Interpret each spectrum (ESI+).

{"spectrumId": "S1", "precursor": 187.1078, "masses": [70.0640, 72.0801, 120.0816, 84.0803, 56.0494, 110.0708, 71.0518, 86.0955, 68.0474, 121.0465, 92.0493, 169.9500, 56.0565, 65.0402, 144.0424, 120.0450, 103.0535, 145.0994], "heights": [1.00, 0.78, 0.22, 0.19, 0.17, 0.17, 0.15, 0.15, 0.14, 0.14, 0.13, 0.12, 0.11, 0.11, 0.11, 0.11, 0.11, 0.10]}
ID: Composition C8H15N2O3+; not identified further. May be an in-source fragment. tR 335 s.

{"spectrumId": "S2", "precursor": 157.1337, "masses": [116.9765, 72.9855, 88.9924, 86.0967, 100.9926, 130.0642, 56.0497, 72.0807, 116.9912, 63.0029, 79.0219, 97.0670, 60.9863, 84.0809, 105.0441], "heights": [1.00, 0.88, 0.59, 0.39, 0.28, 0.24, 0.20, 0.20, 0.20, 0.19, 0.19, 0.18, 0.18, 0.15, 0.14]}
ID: Tentative composition C8H17N2O+. This spectrum alone may not be enough to confirm it. Some main peaks are unassigned, so the spectrum may be mixed. tR 334 s.

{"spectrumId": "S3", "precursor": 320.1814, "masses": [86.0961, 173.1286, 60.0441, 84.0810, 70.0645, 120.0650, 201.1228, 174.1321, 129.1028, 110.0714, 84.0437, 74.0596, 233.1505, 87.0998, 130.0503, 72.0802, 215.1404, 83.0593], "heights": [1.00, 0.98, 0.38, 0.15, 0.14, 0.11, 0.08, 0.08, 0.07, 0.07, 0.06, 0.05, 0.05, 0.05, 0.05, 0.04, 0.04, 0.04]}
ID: Likely formula C13H25N3O6 ([M+H]+, ion C13H26N3O6+). Class: Polypeptides. tR 333 s.
Structure candidates for C13H25N3O6 [M+H]+, most likely first: Ser-Ile-Thr, CCC(C)C(NC(=O)C(N)CO)C(=O)NC(C(=O)O)C(C)O, p=0.30 | Ser-Leu-Thr, CC(C)CC(NC(=O)C(N)CO)C(=O)NC(C(=O)O)C(C)O, p=0.07 | not listed, p=0.63
Assigned peaks: 60.0441: C2H6NO+ | 70.0645: C4H8N+ | 74.0596: C3H8NO+ | 84.0437: C4H6NO+ | 84.0810: C5H10N+ | 86.0961: C5H12N+ | 110.0714: C5H8N3+ | 120.0650: C4H10NO3+ | 129.1028: C6H13N2O+ | 130.0503: C5H8NO3+ | 173.1286: C8H17N2O2+ | 201.1228: C9H17N2O3+ | 233.1505: C10H21N2O4+ (C3H5NO2 lost)

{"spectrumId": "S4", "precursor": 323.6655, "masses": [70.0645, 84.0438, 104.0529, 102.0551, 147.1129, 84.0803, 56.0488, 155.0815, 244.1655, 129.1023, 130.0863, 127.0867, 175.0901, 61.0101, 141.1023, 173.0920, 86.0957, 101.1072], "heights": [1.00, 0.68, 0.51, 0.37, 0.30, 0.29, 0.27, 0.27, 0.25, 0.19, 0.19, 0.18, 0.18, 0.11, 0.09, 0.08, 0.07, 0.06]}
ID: Low-mass fragments fit 102.0551 C4H8NO2+, 101.1072 C5H13N2+, 84.0803 C5H10N+, 84.0438 C4H6NO+, 70.0645 C4H8N+, 56.0488 C3H6N+. No formula scored well. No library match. tR 333 s.

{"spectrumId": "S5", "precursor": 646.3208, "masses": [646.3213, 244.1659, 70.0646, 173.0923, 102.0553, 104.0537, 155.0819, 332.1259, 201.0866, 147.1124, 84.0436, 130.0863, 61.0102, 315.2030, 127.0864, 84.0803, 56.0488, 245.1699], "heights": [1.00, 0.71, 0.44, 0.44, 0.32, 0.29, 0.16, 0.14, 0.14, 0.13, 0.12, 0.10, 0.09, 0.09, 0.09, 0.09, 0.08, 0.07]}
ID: [M+H]+ of C27H47N7O9S; a weak lead is CSCCC(NC(=O)C(C)NC(=O)C(N)CCC(=O)O)C(=O)NC(C)C(=O)N1CCCC1C(=O)NC(CCCCN)C(=O)O or something close to it. Class: Polypeptides. tR 333 s.
Structure candidates for C27H47N7O9S [M+H]+, most likely first: CSCCC(NC(=O)C(C)NC(=O)C(N)CCC(=O)O)C(=O)NC(C)C(=O)N1CCCC1C(=O)NC(CCCCN)C(=O)O, p=0.58 | not listed, p=0.42
Assigned peaks: 56.0488: C3H6N+ | 61.0102: C2H5S+ | 70.0646: C4H8N+ | 84.0436: C4H6NO+ | 84.0803: C5H10N+ | 102.0553: C4H8NO2+ | 104.0537: C4H10NS+ | 127.0864: C6H11N2O+ | 130.0863: C6H12NO2+ | 147.1124: C6H15N2O2+ | 155.0819: C7H11N2O2+ | 173.0923: C7H13N2O3+ | 201.0866: C8H13N2O4+ | 244.1659: C11H22N3O3+ | 315.2030: C14H27N4O4+ | 646.3213: precursor

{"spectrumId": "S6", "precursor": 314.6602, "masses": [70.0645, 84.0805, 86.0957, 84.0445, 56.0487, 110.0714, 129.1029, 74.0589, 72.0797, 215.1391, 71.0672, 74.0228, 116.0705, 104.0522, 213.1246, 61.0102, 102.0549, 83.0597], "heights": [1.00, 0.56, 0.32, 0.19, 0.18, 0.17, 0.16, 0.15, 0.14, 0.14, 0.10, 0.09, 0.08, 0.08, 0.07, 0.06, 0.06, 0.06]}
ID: Low-mass fragments fit 110.0714 C5H8N3+, 102.0549 C4H8NO2+, 84.0805 C5H10N+, 84.0445 C4H6NO+, 83.0597 C4H7N2+, 70.0645 C4H8N+. No formula scored well. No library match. tR 335 s.

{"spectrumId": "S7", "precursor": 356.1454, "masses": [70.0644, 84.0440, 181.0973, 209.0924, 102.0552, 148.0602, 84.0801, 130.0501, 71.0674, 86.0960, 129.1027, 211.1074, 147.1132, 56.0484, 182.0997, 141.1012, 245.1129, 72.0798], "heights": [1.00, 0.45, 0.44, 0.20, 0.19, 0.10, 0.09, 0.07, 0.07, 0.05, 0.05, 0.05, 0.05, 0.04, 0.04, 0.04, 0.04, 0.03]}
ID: Likely formula C15H21N3O7 ([M+H]+, ion C15H22N3O7+). Class: Polypeptides. tR 336 s.
Structure candidates, most likely first: O=C(O)CCC(NC(=O)C1CCCN1C(=O)C1CCC(=O)N1)C(=O)O as [M+H]+ (in silico), p=0.18 | Glu-Pro-Glu, NC(CCC(=O)O)C(=O)N1CCCC1C(=O)NC(CCC(=O)O)C(=O)O as [M+H-H2O]+, p=0.04 | not listed, p=0.78
Assigned peaks: 70.0644: C4H8N+ | 84.0440: C4H6NO+ | 84.0801: C5H10N+ | 86.0960: C5H12N+ | 102.0552: C4H8NO2+ | 129.1027: C6H13N2O+ | 130.0501: C5H8NO3+ | 147.1132: C6H15N2O2+ | 148.0602: C5H10NO4+ | 181.0973: C9H13N2O2+ | 209.0924: C10H13N2O3+ | 211.1074: C10H15N2O3+

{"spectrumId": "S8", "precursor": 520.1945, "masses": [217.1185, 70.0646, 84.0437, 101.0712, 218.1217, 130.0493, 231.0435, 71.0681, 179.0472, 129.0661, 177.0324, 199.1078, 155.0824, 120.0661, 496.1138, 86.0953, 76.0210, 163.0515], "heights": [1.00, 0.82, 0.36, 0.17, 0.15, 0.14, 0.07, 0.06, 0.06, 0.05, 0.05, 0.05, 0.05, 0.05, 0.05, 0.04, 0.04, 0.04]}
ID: Low-mass fragments fit 130.0493 C5H8NO3+, 129.0661 C5H9N2O2+, 101.0712 C4H9N2O+, 84.0437 C4H6NO+, 70.0646 C4H8N+. No formula scored well. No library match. tR 335 s.

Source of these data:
Organism: Pseudomonas aeruginosa
Acquired on: timsTOF Pro
Material: bacterial cell pellet
Extract: methanol
Strain: isolate F2166
Method: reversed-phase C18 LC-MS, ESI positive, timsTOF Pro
Medium: LB medium
Time: grown to OD600 about 2
Data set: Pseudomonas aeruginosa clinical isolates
